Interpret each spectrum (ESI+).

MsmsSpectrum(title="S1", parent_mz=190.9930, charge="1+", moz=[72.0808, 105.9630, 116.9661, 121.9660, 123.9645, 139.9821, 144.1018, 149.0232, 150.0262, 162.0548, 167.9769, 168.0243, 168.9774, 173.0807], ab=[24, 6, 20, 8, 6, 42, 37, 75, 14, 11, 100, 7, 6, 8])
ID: Likely inorganic or metal-containing ion. Retention time: 1.3 min.

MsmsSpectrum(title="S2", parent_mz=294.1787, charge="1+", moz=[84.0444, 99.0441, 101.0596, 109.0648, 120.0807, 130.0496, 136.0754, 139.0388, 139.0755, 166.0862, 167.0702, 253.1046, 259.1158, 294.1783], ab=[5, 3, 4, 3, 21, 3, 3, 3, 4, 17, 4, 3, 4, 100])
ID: Small ions: 139.0755 C8H11O2+, 130.0496 C5H8NO3+, 109.0648 C7H9O+, 101.0596 C5H9O2+, 99.0441 C5H7O2+, 84.0444 C4H6NO+. Retention time: 1.3 min.

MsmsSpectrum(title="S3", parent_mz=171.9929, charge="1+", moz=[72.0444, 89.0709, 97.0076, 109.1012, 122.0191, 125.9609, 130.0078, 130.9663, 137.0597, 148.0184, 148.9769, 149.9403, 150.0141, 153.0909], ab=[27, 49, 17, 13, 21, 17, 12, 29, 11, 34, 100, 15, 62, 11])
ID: Likely iron adduct ion: FeC4H8N2O2+. This scan alone may not settle the call. Retention time: 1.3 min.

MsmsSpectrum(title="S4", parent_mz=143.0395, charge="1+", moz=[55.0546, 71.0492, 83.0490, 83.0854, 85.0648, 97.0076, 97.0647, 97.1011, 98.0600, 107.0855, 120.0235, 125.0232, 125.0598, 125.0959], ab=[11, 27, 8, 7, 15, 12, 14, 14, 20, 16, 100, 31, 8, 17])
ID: Small ions: 98.0600 C5H8NO+, 97.0647 C6H9O+, 83.0490 C5H7O+, 71.0492 C4H7O+. Retention time: 1.3 min.

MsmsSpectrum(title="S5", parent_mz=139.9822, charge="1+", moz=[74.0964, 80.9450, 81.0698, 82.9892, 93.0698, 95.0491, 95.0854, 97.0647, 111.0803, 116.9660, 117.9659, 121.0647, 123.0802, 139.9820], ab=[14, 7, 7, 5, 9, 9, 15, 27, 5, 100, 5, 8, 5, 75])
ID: Unknown. Retention time: 1.3 min.

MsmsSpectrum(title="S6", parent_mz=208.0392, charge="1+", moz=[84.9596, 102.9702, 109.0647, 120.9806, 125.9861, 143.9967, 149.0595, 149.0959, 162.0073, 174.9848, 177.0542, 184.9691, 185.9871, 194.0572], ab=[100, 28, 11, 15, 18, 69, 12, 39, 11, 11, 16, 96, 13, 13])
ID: Not annotated. Retention time: 1.4 min.

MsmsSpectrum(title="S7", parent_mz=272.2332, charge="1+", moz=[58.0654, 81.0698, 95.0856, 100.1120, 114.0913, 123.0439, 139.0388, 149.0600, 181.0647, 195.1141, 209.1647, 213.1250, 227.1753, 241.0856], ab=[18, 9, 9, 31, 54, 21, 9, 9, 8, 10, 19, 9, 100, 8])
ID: Formula candidates: C14H30N3O2+, score 0.36. Mass differences fit C2H7N to 227.1753. Small ions: 114.0913 C6H12NO+, 100.1120 C6H14N+, 95.0856 C7H11+, 81.0698 C6H9+, 58.0654 C3H8N+. Retention time: 1.4 min.

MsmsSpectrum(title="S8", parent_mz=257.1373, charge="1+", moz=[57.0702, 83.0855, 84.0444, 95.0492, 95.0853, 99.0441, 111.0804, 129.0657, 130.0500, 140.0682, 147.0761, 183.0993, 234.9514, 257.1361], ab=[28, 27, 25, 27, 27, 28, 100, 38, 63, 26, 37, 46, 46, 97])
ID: Ion formula probably C13H21O5+. This ion alone may not settle the call. Retention time: 1.4 min.
Peak formulas, by exact mass: 57.0702: C4H9+ | 83.0855: C6H11+ | 95.0492: C6H7O+ | 95.0853: C7H11+ | 99.0441: C5H7O2+ | 111.0804: C7H11O+ | 257.1361: precursor

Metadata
Mass spectrometer: Q Exactive
Run type: pooled QC
Method: C18 positive ESI Q Exactive Plus
Study: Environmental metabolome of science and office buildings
